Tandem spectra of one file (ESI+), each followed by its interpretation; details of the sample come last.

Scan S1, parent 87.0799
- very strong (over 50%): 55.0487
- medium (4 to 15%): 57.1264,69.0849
Ion formula probably C5H11O+. This scan alone may not settle the call. Much of the strong signal is not assigned to this ion. RT = 12.2 min

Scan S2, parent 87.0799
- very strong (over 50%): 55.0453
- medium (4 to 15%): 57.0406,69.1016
Ion formula C5H11O+; adduct and structure open. This scan alone may not settle the call. Much of the strong signal is not assigned to this ion. RT = 12.2 min

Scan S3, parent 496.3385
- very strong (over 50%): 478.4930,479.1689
Ion formula probably C24H51NO7P+. Much of the strong signal is not assigned to this ion. RT = 12.2 min

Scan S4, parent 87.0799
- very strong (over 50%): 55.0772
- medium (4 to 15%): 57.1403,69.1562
Ion formula probably C5H11O+. This scan alone may not settle the call. Much of the strong signal is not assigned to this ion. RT = 12.3 min

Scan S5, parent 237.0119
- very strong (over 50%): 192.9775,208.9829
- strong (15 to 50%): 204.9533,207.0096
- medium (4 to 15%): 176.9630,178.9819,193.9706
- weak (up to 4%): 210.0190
Likely inorganic or metal-containing ion. This scan alone may not settle the call. Estimated probability 0.77. RT = 12.5 min

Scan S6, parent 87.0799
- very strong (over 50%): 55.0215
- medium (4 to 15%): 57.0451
Ion formula probably C5H11O+. Much of the strong signal is not assigned to this ion. RT = 12.5 min

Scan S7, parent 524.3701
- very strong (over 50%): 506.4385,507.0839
Ion formula probably C26H55NO7P+. This scan alone may not settle the call. Much of the strong signal is not assigned to this ion. RT = 12.7 min

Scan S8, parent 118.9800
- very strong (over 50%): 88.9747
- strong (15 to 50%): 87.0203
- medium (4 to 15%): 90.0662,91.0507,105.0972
Likely inorganic or metal-containing ion. This scan alone may not settle the call. Estimated probability 0.78. RT = 13.0 min

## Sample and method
Source: Homo sapiens
Instrument: LTQ Orbitrap Velos (Thermo Scientific)
Material: maternal plasma
Data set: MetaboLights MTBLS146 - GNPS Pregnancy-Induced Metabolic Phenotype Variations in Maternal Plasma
